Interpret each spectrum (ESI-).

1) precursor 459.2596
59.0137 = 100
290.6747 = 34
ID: Tentative composition C23H39O9-. This scan alone may not settle the call. (p = 0.88) The spectrum may be mixed. Observed at 19.3 min. Energy setting: 30.
Peak formulas, by exact mass: 59.0137: C2H3O2-

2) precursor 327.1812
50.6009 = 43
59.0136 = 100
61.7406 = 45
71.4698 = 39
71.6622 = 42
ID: Tentative composition C17H27O6-. This scan alone may not settle the call. The spectrum may be mixed. Observed at 19.4 min. Energy setting: 30.

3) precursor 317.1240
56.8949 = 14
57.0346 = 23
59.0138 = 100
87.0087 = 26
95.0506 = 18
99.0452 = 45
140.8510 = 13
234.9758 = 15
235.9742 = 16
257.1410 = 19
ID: Composition C14H21O8-; not identified further. This scan alone may not settle the call. (p = 0.90) The spectrum may be mixed. Observed at 19.4 min. Energy setting: 30.
Peak formulas, by exact mass: 57.0346: C3H5O-; 59.0138: C2H3O2-; 87.0087: C3H3O3-; 95.0506: C6H7O-; 99.0452: C5H7O2-

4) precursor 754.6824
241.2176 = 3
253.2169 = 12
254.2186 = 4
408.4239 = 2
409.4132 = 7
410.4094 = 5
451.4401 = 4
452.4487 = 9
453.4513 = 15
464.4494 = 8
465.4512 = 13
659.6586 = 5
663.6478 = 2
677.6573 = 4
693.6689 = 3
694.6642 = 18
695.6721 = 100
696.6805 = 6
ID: Formula candidates: C48H88N3O3- 0.69. The first would be C48H89N3O3 as [M-H]-. If C48H88N3O3-: fragments: 677.6573 C43H85N2O3-, 452.4487 C29H58NO2-, 253.2169 C16H29O2-. Observed at 19.4 min. Energy setting: 30.

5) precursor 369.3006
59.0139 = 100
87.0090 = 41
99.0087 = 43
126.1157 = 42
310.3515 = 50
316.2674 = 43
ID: Tentative composition C22H41O4-. (p = 0.75) The spectrum may be mixed. Observed at 19.4 min. Energy setting: 30.
Peak formulas, by exact mass: 59.0139: C2H3O2-; 87.0090: C3H3O3-; 99.0087: C4H3O3-

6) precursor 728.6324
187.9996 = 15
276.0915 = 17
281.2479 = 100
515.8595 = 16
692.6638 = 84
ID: Composition C44H87ClNO4-; not identified further. Another ion of the same compound would help confirm this. Observed at 19.4 min. Energy setting: 30.

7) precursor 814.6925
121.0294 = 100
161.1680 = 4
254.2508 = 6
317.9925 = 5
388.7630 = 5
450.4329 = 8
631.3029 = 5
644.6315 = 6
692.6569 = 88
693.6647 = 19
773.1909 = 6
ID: Tentative composition C51H92NO6-. Another ion of the same compound would help confirm this. (p = 0.67). Observed at 19.4 min. Energy setting: 30.
Peak formulas, by exact mass: 121.0294: C7H5O2-; 450.4329: C29H56NO2-; 692.6569: C44H86NO4-

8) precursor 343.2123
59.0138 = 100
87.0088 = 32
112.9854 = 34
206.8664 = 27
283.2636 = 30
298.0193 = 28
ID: Composition C18H31O6-; not identified further. This scan alone may not settle the call. (p = 0.96) The spectrum may be mixed. Observed at 19.4 min. Energy setting: 30.
Peak formulas, by exact mass: 59.0138: C2H3O2-; 87.0088: C3H3O3-

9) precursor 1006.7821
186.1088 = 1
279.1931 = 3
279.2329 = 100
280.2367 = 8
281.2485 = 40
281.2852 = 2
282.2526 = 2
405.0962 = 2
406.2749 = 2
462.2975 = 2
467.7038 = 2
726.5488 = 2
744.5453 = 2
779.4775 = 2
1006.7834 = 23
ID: Likely formula C59H110NO9P ([M-H]-, ion C59H109NO9P-). (p = 0.97). Observed at 19.4 min. Energy setting: 30.
Candidates for C59H110NO9P [M-H]-, with the chance of each: CCCCCC=CCC=CCCCCCCCC(=O)OCC(COP(=O)(O)OCCNC(=O)CCCCCCCCCCCCCCCCC)OC(=O)CCCCCCCC=CCCCCCCCC 0.29; other 0.71
Peak formulas, by exact mass: 279.2329: C18H31O2-; 281.2485: C18H33O2-; 1006.7834: C59H109NO9P- precursor

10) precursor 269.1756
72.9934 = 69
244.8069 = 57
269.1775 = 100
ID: Composition C15H25O4-; not identified further. This scan alone may not settle the call. (p = 0.96) The spectrum may be mixed. Observed at 19.4 min. Energy setting: 30.
Peak formulas, by exact mass: 72.9934: C2HO3-; 269.1775: C15H25O4- precursor

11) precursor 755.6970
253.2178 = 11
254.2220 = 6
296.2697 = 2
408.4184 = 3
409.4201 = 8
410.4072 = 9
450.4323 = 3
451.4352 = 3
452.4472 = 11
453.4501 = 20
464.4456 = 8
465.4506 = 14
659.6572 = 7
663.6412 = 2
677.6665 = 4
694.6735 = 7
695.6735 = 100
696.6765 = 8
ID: Tentative composition C46H92NO6-. The selected precursor is its M+1 isotope peak. The spectrum may be mixed. Observed at 19.4 min. Energy setting: 30.

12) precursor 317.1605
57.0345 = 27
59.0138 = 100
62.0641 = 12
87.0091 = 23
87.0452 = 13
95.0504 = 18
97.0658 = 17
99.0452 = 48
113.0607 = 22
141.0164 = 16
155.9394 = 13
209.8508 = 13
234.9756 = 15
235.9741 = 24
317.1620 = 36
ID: Tentative composition C15H25O7-. (p = 0.84). Observed at 19.4 min. Energy setting: 30.
Peak formulas, by exact mass: 57.0345: C3H5O-; 59.0138: C2H3O2-; 87.0091: C3H3O3-; 87.0452: C4H7O2-; 95.0504: C6H7O-; 97.0658: C6H9O-; 99.0452: C5H7O2-; 113.0607: C6H9O2-; 317.1620: C15H25O7- precursor

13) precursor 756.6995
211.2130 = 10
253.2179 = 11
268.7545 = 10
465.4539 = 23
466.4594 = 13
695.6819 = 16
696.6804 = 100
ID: Mass differences fit C2H4O2 to 696.6804. Formula candidates: C46H95NO4P- 0.32. The spectrum may be mixed. Observed at 19.4 min. Energy setting: 30.

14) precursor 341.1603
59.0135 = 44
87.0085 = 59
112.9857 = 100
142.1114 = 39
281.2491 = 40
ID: Tentative composition C17H25O7-. Another ion of the same compound would help confirm this. The spectrum may be mixed. Observed at 19.4 min. Energy setting: 30.

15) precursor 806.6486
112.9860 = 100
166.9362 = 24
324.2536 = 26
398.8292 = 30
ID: Tentative composition C46H89NNaO8-. Another ion of the same compound would help confirm this. (p = 0.53). Observed at 19.4 min. Energy setting: 30.
Peak formulas, by exact mass: 112.9860: C2H2NaO4-; 324.2536: C19H34NO3-

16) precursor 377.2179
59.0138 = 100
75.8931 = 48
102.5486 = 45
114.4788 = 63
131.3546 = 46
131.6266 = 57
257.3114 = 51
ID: Tentative composition C18H33O8-. This scan alone may not settle the call. Much of the strong signal is not assigned to this ion. The spectrum may be mixed. Observed at 19.4 min. Energy setting: 30.

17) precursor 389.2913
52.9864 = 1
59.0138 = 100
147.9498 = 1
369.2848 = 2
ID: Composition C21H41O6-; not identified further. This scan alone may not settle the call. (p = 0.94) The spectrum may be mixed. Observed at 19.4 min. Energy setting: 30.
Peak formulas, by exact mass: 59.0138: C2H3O2-

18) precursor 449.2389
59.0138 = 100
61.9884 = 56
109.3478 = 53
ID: Composition C21H37O10-; not identified further. Another ion of the same compound would help confirm this. Much of the strong signal is not assigned to this ion. The spectrum may be mixed. Observed at 19.4 min. Energy setting: 30.

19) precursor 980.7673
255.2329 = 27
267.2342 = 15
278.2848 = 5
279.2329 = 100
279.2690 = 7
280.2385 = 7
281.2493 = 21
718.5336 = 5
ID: Likely formula C57H108NO9P ([M-H]-, ion C57H107NO9P-). (p = 0.76). Observed at 19.4 min. Energy setting: 30.
Candidates for C57H108NO9P [M-H]-, with the chance of each: CCCCCC=CCC=CCCCCCCCC(=O)OC(COC(=O)CCCCCCCCCCCCCCCCC)COP(=O)(O)OCCNC(=O)CCCCCCCCCCCCCCC 0.05; CCCCCC=CCC=CCCCCCCCC(=O)OCC(COP(=O)(O)OCCNC(=O)CCCCCCCCCCCCCCCCC)OC(=O)CCCCCCCCCCCCCCC 0.04; CCCCCC=CCC=CCCCCCCCC(=O)OC(COC(=O)CCCCCCCCCCCCCCC)COP(=O)(O)OCCNC(=O)CCCCCCCCCCCCCCCCC 0.03; other 0.88
Peak formulas, by exact mass: 255.2329: C16H31O2-; 278.2848: C19H36N-; 279.2329: C18H31O2-; 279.2690: C19H35O-; 281.2493: C18H33O2-

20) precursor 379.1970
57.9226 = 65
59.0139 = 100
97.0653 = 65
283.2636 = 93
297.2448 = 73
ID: Tentative composition C17H31O9-. This scan alone may not settle the call. Much of the strong signal is not assigned to this ion. Observed at 19.4 min. Energy setting: 30.

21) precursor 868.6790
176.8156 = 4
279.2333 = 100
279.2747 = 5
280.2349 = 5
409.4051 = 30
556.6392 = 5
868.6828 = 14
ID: Likely formula C50H96NO8P ([M-H]-, ion C50H95NO8P-). (p = 0.98). Observed at 19.4 min. Energy setting: 30.
Peak formulas, by exact mass: 279.2333: C18H31O2-; 409.4051: C27H53O2-; 868.6828: C50H95NO8P- precursor

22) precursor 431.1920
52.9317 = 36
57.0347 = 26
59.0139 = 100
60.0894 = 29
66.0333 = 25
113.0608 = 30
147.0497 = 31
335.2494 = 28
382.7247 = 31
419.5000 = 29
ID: Composition C20H31O10-; not identified further. This scan alone may not settle the call. The spectrum may be mixed. Observed at 19.4 min. Energy setting: 30.

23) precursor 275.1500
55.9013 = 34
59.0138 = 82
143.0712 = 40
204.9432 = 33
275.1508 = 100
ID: Tentative composition C13H23O6-. (p = 0.87) The spectrum may be mixed. Observed at 19.5 min. Energy setting: 30.
Peak formulas, by exact mass: 59.0138: C2H3O2-; 143.0712: C7H11O3-; 275.1508: C13H23O6- precursor

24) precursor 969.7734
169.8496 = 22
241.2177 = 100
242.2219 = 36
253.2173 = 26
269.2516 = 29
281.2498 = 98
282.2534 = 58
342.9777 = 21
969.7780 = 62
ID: Tentative composition C56H107NO9P-. The selected precursor is its M+1 isotope peak. Observed at 19.5 min. Energy setting: 30.

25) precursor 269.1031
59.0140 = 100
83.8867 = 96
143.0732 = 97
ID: Tentative composition C13H17O6-. Another ion of the same compound would help confirm this. The spectrum may be mixed. Observed at 19.5 min. Energy setting: 30.

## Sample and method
Sample origin: Caenorhabditis elegans
Mass spectrometer: Thermo Orbitrap ID-X Tribrid
Study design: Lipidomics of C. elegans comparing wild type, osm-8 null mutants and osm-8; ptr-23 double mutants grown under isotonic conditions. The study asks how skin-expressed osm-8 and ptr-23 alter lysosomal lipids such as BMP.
Medium: NGM plates with OP50, 51 mM NaCl
Time: day 1 adult
Method: negative mode lipidomics, C18
Genotype: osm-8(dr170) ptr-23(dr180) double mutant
Material: whole worms (day 1 adults)
Project: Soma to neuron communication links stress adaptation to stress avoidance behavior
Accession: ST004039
